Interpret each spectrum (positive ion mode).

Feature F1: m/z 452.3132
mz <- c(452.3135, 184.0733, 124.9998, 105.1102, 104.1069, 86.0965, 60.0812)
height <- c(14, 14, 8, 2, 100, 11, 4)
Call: Peaks explained: 184.0733 C5H15NO4P+, 124.9998 C2H6O4P+, 104.1069 C5H14NO+, 86.0965 C5H12N+. Ion C22H47NO6P+, likely [M+H]+ of C22H46NO6P; structure open. Likely class: Glycerophospholipids. (p = 0.94). tR 3.8 min.

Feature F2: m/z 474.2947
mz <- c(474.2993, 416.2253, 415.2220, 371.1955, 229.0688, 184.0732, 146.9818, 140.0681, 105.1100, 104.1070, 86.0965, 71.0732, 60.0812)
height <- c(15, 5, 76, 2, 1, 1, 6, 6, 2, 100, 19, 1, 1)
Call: Fragments: 415.2220 C19H37NaO6P+, 140.0681 C5H11NNaO2+, 104.1070 C5H14NO+, 86.0965 C5H12N+. Tentatively the lipid LPC O-14:1 (C22H46NO6P, [M+Na]+). (p = 0.65). tR 3.8 min.

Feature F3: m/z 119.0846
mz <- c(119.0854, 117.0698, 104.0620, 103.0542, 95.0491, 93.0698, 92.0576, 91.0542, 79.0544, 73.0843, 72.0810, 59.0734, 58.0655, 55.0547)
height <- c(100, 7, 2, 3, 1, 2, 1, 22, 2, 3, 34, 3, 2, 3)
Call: Losses from the precursor: C2H4 to 91.0542. Low-mass fragments fit 117.0698 C9H9+, 103.0542 C8H7+, 91.0542 C7H7+, 79.0544 C6H7+, 55.0547 C4H7+. tR 3.8 min.

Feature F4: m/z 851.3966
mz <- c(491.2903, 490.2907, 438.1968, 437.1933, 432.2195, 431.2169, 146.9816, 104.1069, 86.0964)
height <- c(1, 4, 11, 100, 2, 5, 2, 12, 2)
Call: Ion formula probably C48H60NaO12+. (p = 0.73). tR 3.9 min.

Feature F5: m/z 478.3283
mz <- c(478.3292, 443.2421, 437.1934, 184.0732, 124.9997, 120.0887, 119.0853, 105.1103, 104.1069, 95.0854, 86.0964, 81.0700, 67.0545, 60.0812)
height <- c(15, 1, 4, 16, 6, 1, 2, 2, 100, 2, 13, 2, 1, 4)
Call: Main product ions: 184.0732 C5H15NO4P+, 104.1069 C5H14NO+, 86.0964 C5H12N+. Probably LPC O-16:2, C24H48NO6P, as [M+H]+. (p = 0.79). tR 3.9 min.

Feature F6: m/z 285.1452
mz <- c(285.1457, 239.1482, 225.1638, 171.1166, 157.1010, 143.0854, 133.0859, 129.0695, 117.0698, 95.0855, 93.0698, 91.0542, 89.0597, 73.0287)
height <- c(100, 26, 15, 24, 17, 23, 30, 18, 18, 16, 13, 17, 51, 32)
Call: Fragment formulas: 171.1166 C13H15+, 157.1010 C12H13+, 143.0854 C11H11+, 129.0695 C10H9+, 117.0698 C9H9+, 73.0287 C3H5O2+. Ion formula probably C16H22NaO3+. (p = 0.55). tR 4.0 min.

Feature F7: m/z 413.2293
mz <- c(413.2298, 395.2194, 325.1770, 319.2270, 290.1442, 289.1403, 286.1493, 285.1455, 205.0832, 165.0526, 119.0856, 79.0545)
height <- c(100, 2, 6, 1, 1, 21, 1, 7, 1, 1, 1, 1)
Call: [M+Na]+ of C23H34O5; best candidate, uncertain: CC1C=C2C=CC(C)C(CCC3CC(O)CC(=O)O3)C2C(OC(=O)C(C)C)C1. (p = 0.54). tR 4.1 min.
Chance of each structure for C23H34O5 [M+Na]+: CC1C=C2C=CC(C)C(CCC3CC(O)CC(=O)O3)C2C(OC(=O)C(C)C)C1 (0.54); something else (0.46)

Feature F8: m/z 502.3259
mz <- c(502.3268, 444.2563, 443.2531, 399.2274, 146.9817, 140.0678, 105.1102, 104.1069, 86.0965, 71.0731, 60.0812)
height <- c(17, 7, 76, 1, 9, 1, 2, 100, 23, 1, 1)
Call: Ion C24H50NNaO6P+, likely [M+Na]+ of C24H50NO6P; structure open. (p = 1.00). tR 4.1 min.

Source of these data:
Source given for the study: environmental samples
MS platform: Q Exactive
Preparation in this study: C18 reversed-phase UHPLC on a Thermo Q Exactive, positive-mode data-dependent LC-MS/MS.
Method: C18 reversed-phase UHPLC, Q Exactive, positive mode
Data set: EMP 500 Metabolomics
